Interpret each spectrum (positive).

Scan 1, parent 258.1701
m/z 98.097 | 1000 (C6H12N+) / 167.070 | 805 / 139.076 | 582 (C8H11O2+) / 223.097 | 491 / 183.100 | 426 / 195.102 | 414 (C11H15O3+) / 95.049 | 377 (C6H7O+) / 99.044 | 355 (C5H7O2+) / 109.065 | 351 (C7H9O+) / 225.112 | 350 / 177.091 | 344 (C11H13O2+) / 166.086 | 323 / 127.076 | 322 (C7H11O2+) / 241.107 | 319 / 123.081 | 309 (C8H11O+) / 129.055 | 304 (C6H9O3+) / 86.097 | 303 (C5H12N+) / 72.081 | 280 (C4H10N+) / 149.096 | 272 (C10H13O+) / 81.034 | 267 (C5H5O+) / 258.171 | 263 (C13H24NO4+ (precursor)) / 135.081 | 261 (C9H11O+) / 85.065 | 258 (C5H9O+) / 125.060 | 257 (C7H9O2+) / 101.060 | 242 (C5H9O2+) / 240.123 | 237 / 170.058 | 231 (C8H10O4+•) / 240.086 | 227
Identity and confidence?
Ion formula probably C13H24NO4+. (p = 0.77). Retention 123 s.

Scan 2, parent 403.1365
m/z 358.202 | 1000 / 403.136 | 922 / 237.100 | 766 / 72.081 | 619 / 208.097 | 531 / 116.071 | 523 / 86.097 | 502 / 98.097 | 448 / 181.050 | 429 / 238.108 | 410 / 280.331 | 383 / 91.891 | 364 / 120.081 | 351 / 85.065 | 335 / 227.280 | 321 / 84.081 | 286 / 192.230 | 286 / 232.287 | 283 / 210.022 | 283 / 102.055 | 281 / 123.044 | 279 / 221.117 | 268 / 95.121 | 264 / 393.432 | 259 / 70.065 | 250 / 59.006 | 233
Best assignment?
By mass alone: 120.081 C8H10N+, 116.071 C5H10NO2+, 102.055 C4H8NO2+, 98.097 C6H12N+, 86.097 C5H12N+, 85.065 C5H9O+, 84.081 C5H10N+, 72.081 C4H10N+, 70.065 C4H8N+. Retention 121 s.

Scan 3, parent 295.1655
m/z 136.062 | 1000 / 295.165 | 775 (C15H23N2O4+ (precursor)) / 162.041 | 477 / 134.081 | 399 (C5H12NO3+) / 136.076 | 389 (C8H10NO+) / 96.044 | 370 (C5H6NO+) / 116.071 | 199 (C5H10NO2+) / 72.081 | 144 (C4H10N+) / 195.113 | 93 (C10H15N2O2+) / 130.087 | 80 (C6H12NO2+) / 118.086 | 56 (C5H12NO2+) / 137.065 | 55 / 98.060 | 51 (C5H8NO+) / 55.055 | 44 (C4H7+) / 84.081 | 42 (C5H10N+) / 101.060 | 42 (C5H9O2+) / 86.097 | 41 (C5H12N+) / 83.049 | 39 / 74.060 | 38 / 137.059 | 32 / 154.123 | 29 / 56.050 | 27 / 135.085 | 25 / 163.045 | 21 / 137.079 | 21 / 102.092 | 21 / 163.038 | 20 / 149.071 | 19
Best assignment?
Composition C15H23N2O4+; not identified further. (p = 0.95). Retention 127 s.

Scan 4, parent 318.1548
m/z 158.045 | 1000 (C6H8NO4+) / 204.051 | 888 (C7H10NO6+) / 186.040 | 654 (C7H8NO5+) / 159.113 | 544 / 84.045 | 283 (C4H6NO+) / 114.055 | 278 (C5H8NO2+) / 156.066 | 261 (C7H10NO3+) / 272.149 | 188 (C13H22NO5+) / 187.108 | 165 / 68.050 | 130 (C4H6N+) / 112.039 | 126 (C5H6NO2+) / 140.035 | 106 (C6H6NO3+) / 318.155 | 102 (C14H24NO7+ (precursor)) / 128.071 | 98 (C6H10NO2+) / 72.081 | 90 (C4H10N+) / 174.076 | 85 (C7H12NO4+) / 99.080 | 71 (C6H11O+) / 86.097 | 71 (C5H12N+) / 173.129 | 70 / 205.054 | 68 / 110.060 | 64 (C6H8NO+) / 277.130 | 58 (C12H21O7+) / 301.118 | 57 / 71.086 | 56 (C5H11+) / 187.044 | 56 / 87.055 | 49 / 159.048 | 44 / 85.029 | 41 (C4H5O2+)
Which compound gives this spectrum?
Ion formula probably C14H24NO7+. (p = 0.78). Retention 124 s.

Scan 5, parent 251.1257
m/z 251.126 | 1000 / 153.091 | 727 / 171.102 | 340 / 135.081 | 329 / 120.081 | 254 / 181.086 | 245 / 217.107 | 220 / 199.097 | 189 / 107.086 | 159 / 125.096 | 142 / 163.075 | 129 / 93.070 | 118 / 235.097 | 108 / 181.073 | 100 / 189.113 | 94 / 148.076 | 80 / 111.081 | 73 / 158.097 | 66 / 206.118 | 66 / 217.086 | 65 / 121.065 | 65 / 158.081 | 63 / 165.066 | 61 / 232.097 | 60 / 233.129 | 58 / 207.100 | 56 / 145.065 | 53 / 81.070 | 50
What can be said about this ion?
By mass alone: 171.102 C9H15O3+, 158.097 C11H12N+, 158.081 C7H12NO3+, 125.096 C8H13O+, 120.081 C8H10N+, 111.081 C7H11O+, 107.086 C8H11+, 93.070 C7H9+, 81.070 C6H9+. Retention 128 s.

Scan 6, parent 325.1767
m/z 325.177 | 1000 (C16H25N2O5+ (precursor)) / 207.113 | 300 (C11H15N2O2+) / 211.144 | 219 (C11H19N2O2+) / 70.065 | 173 (C4H8N+) / 72.081 | 136 (C4H10N+) / 183.150 | 102 (C10H19N2O+) / 101.060 | 87 (C5H9O2+) / 235.060 | 77 / 84.081 | 77 (C5H10N+) / 280.165 | 67 / 110.071 | 66 / 225.124 | 64 (C11H17N2O3+) / 188.071 | 59 / 211.106 | 54 / 130.087 | 50 (C6H12NO2+) / 116.071 | 48 (C5H10NO2+) / 83.049 | 47 (C5H7O+) / 193.134 | 47 (C11H17N2O+) / 182.118 | 47 (C10H16NO2+) / 81.034 | 45 (C5H5O+) / 86.097 | 45 (C5H12N+) / 189.103 | 42 (C11H13N2O+) / 208.117 | 42 / 308.150 | 42 (C16H22NO5+) / 55.055 | 41 (C4H7+) / 156.077 | 39 / 217.050 | 34 / 164.071 | 34 (C9H10NO2+)
What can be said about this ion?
Ion formula probably C16H25N2O5+. A better scan would help confirm this. (p = 0.76). Retention 128 s.

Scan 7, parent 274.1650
m/z 140.107 | 1000 (C8H14NO+) / 158.118 | 882 (C8H16NO2+) / 274.165 | 632 (C13H24NO5+ (precursor)) / 117.055 | 411 (C5H9O3+) / 98.097 | 376 (C6H12N+) / 99.044 | 285 (C5H7O2+) / 122.097 | 111 (C8H12N+) / 123.081 | 90 (C8H11O+) / 69.034 | 75 (C4H5O+) / 95.086 | 70 (C7H11+) / 81.070 | 67 (C6H9+) / 74.097 | 65 (C4H12N+) / 159.121 | 64 / 81.034 | 58 (C5H5O+) / 71.050 | 57 (C4H7O+) / 96.081 | 57 (C6H10N+) / 73.029 | 56 (C3H5O2+) / 141.111 | 55 / 112.076 | 53 (C6H10NO+) / 95.049 | 47 (C6H7O+) / 257.103 | 44 / 116.071 | 43 (C5H10NO2+) / 256.097 | 43 / 163.112 | 43 (C11H15O+) / 126.092 | 41 (C7H12NO+) / 221.082 | 41 / 57.034 | 41 (C3H5O+) / 107.050 | 40
What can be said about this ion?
Ion C13H24NO5+, likely [M+H]+ of C13H23NO5; structure open. (p = 0.81). Retention 116 s.

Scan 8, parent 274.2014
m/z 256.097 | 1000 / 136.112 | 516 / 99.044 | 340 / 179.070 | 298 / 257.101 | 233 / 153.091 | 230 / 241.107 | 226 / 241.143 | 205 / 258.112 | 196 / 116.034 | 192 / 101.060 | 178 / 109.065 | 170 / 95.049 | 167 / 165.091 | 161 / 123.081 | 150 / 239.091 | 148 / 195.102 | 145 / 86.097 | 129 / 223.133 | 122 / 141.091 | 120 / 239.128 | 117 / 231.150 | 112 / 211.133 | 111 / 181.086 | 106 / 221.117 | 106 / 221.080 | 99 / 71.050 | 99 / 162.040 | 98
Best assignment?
Ion formula probably C14H28NO4+. A better scan would help confirm this. Retention 128 s.

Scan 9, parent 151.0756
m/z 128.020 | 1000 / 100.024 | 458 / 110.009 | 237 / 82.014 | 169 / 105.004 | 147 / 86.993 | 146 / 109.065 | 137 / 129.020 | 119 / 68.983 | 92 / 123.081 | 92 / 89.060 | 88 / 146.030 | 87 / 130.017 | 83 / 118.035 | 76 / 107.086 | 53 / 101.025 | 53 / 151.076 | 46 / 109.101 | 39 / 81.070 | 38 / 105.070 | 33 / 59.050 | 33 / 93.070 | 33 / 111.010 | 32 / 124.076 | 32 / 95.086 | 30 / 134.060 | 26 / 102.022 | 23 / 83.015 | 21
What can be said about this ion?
Composition C9H11O2+; not identified further. Some main peaks are unassigned, so the spectrum may be mixed. Retention 119 s.

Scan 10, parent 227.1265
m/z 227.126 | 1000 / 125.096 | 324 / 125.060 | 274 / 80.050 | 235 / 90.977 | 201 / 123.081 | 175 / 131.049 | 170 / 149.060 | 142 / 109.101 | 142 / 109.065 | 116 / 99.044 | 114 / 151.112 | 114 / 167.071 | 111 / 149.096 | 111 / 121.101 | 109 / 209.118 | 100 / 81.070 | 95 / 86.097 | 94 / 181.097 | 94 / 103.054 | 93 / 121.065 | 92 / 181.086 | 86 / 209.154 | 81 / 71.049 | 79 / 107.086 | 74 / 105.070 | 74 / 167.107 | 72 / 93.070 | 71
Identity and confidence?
By mass alone: 151.112 C10H15O+, 149.096 C10H13O+, 125.096 C8H13O+, 125.060 C7H9O2+, 123.081 C8H11O+, 121.101 C9H13+, 121.065 C8H9O+, 109.101 C8H13+, 109.065 C7H9O+, 107.086 C8H11+, 105.070 C8H9+, 99.044 C5H7O2+, 93.070 C7H9+, 86.097 C5H12N+, 81.070 C6H9+, 80.050 C5H6N+, 71.049 C4H7O+. Retention 119 s.

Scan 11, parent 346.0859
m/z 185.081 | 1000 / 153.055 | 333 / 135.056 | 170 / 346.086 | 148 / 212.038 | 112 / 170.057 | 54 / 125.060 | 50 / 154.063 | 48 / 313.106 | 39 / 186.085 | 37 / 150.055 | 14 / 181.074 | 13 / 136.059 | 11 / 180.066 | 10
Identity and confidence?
Ion C16H16N3O4S+, likely [M+H]+ of C16H15N3O4S; structure open. Retention 127 s.

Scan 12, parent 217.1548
m/z 72.081 | 1000 (C4H10N+) / 183.102 | 553 / 160.076 | 282 / 99.044 | 159 (C5H7O2+) / 165.091 | 145 / 144.081 | 110 / 199.097 | 83 / 155.107 | 76 (C9H15O2+) / 111.081 | 72 (C7H11O+) / 123.081 | 56 (C8H11O+) / 55.055 | 49 (C4H7+) / 73.084 | 41 / 118.086 | 40 / 121.065 | 39 / 139.076 | 39 / 149.060 | 38 / 127.076 | 37 / 141.091 | 36 / 93.070 | 36 / 137.097 | 36 / 217.155 | 35 (C10H21N2O3+ (precursor)) / 97.065 | 35 / 181.086 | 34 / 200.129 | 30 / 95.086 | 29 / 135.081 | 27 / 119.086 | 26 / 173.071 | 25
Which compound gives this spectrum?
Ion C10H21N2O3+, likely [M+H]+ of C10H20N2O3; structure open. (p = 0.84). Retention 126 s.

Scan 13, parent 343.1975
m/z 343.198 | 1000 (C15H27N4O5+ (precursor)) / 116.071 | 756 (C5H10NO2+) / 201.124 | 276 (C9H17N2O3+) / 86.097 | 185 (C5H12N+) / 200.140 | 171 (C9H18N3O2+) / 70.065 | 115 (C4H8N+) / 163.076 | 74 (C10H11O2+) / 89.060 | 73 (C4H9O2+) / 146.093 | 62 (C5H12N3O2+) / 133.086 | 53 (C6H13O3+) / 141.103 | 49 (C7H13N2O+) / 183.113 | 48 (C9H15N2O2+) / 229.119 | 45 (C10H17N2O4+) / 87.044 | 37 (C4H7O2+) / 105.034 | 37 (C7H5O+) / 155.118 | 35 (C8H15N2O+) / 103.039 | 34 (C4H7O3+) / 226.119 | 33 (C10H16N3O3+) / 252.087 | 31 / 228.134 | 29 / 72.081 | 22 / 181.050 | 22 / 98.060 | 21 / 71.049 | 20 / 177.112 | 20 / 144.081 | 19 / 81.034 | 18 / 117.074 | 18
Best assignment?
Ion C15H27N4O5+, likely [M+H]+ of C15H26N4O5; structure open. (p = 0.75). Retention 120 s.

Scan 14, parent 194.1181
m/z 194.118 | 1000 (C11H16NO2+ (precursor)) / 135.044 | 570 (C8H7O2+) / 89.060 | 358 / 58.066 | 154 (C3H8N+) / 133.086 | 60 / 93.070 | 59 (C7H9+) / 73.029 | 53 (C3H5O2+) / 136.048 | 52 / 135.081 | 50 (C9H11O+) / 107.086 | 46 (C8H11+) / 149.096 | 45 (C10H13O+) / 91.893 | 44 / 150.092 | 43 (C9H12NO+) / 149.060 | 42 (C9H9O2+) / 172.978 | 41 / 149.071 | 41 / 178.050 | 37 / 123.092 | 34 / 178.123 | 33 / 107.070 | 33 / 151.097 | 31 / 71.050 | 31 (C4H7O+) / 177.091 | 30 (C11H13O2+) / 150.055 | 29 (C8H8NO2+) / 137.097 | 27 (C9H13O+) / 108.044 | 27 (C6H6NO+) / 170.973 | 26 / 148.076 | 26 (C9H10NO+)
What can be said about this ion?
Ion C11H16NO2+, likely [M+H]+ of C11H15NO2; structure open. (p = 0.81). Retention 117 s.

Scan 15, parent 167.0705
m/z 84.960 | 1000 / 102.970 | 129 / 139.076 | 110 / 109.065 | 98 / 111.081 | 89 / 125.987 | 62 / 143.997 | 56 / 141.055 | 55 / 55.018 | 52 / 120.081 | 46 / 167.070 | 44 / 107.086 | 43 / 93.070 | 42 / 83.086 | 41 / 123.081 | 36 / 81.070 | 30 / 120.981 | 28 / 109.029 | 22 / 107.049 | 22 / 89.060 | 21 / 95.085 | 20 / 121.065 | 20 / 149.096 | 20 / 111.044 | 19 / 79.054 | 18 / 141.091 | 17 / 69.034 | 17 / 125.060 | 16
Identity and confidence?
Composition C9H11O3+; not identified further. Some main peaks are unassigned, so the spectrum may be mixed. Retention 126 s.

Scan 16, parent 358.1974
m/z 116.071 | 1000 (C5H10NO2+) / 215.139 | 309 (C10H19N2O3+) / 86.097 | 270 (C5H12N+) / 197.129 | 182 (C10H17N2O2+) / 70.065 | 167 (C4H8N+) / 132.102 | 94 (C6H14NO2+) / 84.045 | 78 (C4H6NO+) / 182.129 | 75 (C9H16N3O+) / 183.113 | 71 (C9H15N2O2+) / 102.055 | 68 (C4H8NO2+) / 117.074 | 64 / 243.134 | 60 (C11H19N2O4+) / 225.124 | 39 / 129.066 | 34 / 210.124 | 33 / 72.081 | 32 / 216.143 | 31 / 341.218 | 31 / 170.118 | 31 / 163.075 | 26 / 196.145 | 25 / 198.133 | 24 / 200.140 | 22 / 340.083 | 21 / 141.066 | 18 / 83.061 | 17 / 358.194 | 16 (C16H28N3O6+ (precursor)) / 228.134 | 15
Which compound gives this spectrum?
[M+H]+ of C16H27N3O6; a weak lead is Glu-Leu-Pro, CC(C)CC(NC(=O)C(N)CCC(=O)O)C(=O)N1CCCC1C(=O)O or something close to it. (p = 0.52). Retention 119 s.
Chance of each structure for C16H27N3O6 [M+H]+: Glu-Leu-Pro, CC(C)CC(NC(=O)C(N)CCC(=O)O)C(=O)N1CCCC1C(=O)O 0.40; Glu-Ile-Pro, CCC(C)C(NC(=O)C(N)CCC(=O)O)C(=O)N1CCCC1C(=O)O 0.05; not listed 0.55

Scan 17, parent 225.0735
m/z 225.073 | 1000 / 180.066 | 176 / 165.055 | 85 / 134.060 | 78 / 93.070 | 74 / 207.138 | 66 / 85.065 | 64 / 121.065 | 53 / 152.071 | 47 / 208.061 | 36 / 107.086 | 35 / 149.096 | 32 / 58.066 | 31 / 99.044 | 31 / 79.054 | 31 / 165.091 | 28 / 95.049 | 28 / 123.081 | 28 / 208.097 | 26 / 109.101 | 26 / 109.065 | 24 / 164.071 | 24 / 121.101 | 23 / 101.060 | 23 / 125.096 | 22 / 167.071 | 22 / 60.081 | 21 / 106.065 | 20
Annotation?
By mass alone: 152.071 C8H10NO2+, 125.096 C8H13O+, 123.081 C8H11O+, 109.065 C7H9O+, 106.065 C7H8N+, 101.060 C5H9O2+, 99.044 C5H7O2+, 95.049 C6H7O+, 93.070 C7H9+, 85.065 C5H9O+, 79.054 C6H7+, 60.081 C3H10N+, 58.066 C3H8N+. Retention 125 s.

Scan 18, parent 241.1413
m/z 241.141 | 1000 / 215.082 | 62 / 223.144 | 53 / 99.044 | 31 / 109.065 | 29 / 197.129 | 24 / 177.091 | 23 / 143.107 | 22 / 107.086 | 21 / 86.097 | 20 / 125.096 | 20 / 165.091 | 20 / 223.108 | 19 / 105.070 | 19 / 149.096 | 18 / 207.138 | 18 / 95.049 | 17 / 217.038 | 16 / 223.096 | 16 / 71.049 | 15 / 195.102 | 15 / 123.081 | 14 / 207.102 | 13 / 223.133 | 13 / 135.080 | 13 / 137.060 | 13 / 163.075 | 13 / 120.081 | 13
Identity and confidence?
By mass alone: 143.107 C8H15O2+, 120.081 C8H10N+, 86.097 C5H12N+, 71.049 C4H7O+. Retention 125 s.

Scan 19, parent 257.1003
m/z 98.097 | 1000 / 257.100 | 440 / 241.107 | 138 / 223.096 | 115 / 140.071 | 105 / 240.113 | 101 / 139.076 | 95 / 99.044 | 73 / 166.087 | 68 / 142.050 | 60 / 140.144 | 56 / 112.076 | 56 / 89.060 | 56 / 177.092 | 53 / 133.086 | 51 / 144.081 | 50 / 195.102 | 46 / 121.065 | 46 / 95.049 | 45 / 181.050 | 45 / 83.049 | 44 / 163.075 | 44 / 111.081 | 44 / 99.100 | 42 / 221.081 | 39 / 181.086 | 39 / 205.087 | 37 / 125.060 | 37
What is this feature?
By mass alone: 140.071 C7H10NO2+, 133.086 C6H13O3+, 112.076 C6H10NO+, 99.044 C5H7O2+, 98.097 C6H12N+, 89.060 C4H9O2+. Retention 120 s.

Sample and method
Source: Homo sapiens
Acquired on: Q Exactive
Study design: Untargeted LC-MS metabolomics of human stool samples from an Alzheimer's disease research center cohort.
Sample: material: stool
Title: U19 Stanford ADRC Samples
MassIVE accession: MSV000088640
